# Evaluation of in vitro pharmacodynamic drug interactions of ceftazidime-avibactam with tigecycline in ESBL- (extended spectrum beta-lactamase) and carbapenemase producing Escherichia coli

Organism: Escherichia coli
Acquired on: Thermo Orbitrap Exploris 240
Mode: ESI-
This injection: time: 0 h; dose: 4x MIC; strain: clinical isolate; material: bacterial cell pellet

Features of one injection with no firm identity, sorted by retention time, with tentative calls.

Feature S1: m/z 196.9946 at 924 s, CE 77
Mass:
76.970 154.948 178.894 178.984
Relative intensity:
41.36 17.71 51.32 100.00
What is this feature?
Likely inorganic or metal-containing ion.

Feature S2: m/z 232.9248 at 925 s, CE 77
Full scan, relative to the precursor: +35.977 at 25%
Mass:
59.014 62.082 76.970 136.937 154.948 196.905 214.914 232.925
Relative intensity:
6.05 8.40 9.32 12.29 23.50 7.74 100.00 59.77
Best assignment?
Likely inorganic or metal-containing ion.

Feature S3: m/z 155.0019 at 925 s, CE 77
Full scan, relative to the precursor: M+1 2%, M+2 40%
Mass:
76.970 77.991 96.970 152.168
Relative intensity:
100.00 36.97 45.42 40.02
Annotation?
Best ion formula, uncertain: C3H7O5S-. This scan alone may not settle the call.

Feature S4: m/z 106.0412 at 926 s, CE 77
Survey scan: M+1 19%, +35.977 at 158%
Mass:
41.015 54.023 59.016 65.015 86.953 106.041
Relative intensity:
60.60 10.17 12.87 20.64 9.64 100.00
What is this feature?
No confident formula. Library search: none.

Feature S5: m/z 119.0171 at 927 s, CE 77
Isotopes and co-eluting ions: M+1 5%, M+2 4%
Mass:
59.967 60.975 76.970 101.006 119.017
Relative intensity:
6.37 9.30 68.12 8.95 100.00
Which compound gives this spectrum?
Best ion formula, uncertain: C4H7O2S-. Class: Sulfonyls.
Peak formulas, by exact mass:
- 60.975: CHOS- loss of C3H6O
- 76.970: CHO2S- loss of C3H6
- 101.006: C4H5OS- loss of H2O
- 119.017: precursor

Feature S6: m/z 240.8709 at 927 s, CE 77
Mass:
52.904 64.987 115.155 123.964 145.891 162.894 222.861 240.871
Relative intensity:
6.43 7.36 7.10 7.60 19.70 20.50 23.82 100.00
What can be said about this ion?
Likely inorganic or metal-containing ion. This scan alone may not settle the call.

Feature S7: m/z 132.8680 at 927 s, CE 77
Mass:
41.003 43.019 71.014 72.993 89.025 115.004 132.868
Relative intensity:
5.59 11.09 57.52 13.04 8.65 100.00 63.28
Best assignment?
No confident formula. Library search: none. The spectrum may be mixed.

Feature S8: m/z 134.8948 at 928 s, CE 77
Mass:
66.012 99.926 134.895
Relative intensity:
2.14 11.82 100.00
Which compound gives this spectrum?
Likely inorganic or metal-containing ion. This scan alone may not settle the call.

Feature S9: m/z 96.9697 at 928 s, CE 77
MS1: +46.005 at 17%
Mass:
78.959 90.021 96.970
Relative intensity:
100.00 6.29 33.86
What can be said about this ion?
Ion formula CH2ClO3-; adduct and structure open. This scan alone may not settle the call.
Candidates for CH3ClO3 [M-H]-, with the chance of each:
- chloromethanetriol, OC(O)(O)Cl, p=22%
- other, p=78%
Peak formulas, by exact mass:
- 78.959: CClO2- loss of H2O
- 96.970: precursor

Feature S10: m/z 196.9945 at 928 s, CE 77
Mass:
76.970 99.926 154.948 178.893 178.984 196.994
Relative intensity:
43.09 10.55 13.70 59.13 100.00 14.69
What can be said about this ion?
Likely inorganic or metal-containing ion.

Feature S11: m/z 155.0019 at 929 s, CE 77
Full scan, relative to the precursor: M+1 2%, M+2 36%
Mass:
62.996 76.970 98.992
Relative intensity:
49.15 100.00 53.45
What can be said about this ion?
Ion formula C3H7O5S-; adduct and structure open. This scan alone may not settle the call.

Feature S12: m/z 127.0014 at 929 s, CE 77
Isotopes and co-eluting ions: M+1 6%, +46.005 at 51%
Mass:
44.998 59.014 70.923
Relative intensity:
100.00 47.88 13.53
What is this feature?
Reads as salt cluster ion (C3H4O4Na-).

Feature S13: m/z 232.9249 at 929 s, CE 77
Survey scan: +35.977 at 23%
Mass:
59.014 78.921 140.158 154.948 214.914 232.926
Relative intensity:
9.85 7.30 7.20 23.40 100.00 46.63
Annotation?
Likely inorganic or metal-containing ion. This scan alone may not settle the call.

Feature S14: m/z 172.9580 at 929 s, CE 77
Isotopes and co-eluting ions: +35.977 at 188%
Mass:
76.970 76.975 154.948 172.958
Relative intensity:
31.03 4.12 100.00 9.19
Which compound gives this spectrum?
Best ion formula, uncertain: C2H5O5S2-. This scan alone may not settle the call.
Peak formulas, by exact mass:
- 76.970: CHO2S- loss of CH4O3S
- 154.948: C2H3O4S2- loss of H2O
- 172.958: precursor

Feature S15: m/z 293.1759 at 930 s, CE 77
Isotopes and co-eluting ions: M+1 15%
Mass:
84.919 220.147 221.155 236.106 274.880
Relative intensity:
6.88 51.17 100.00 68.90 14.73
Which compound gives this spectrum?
Formula candidates: C17H25O4- (80% of fragment height). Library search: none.
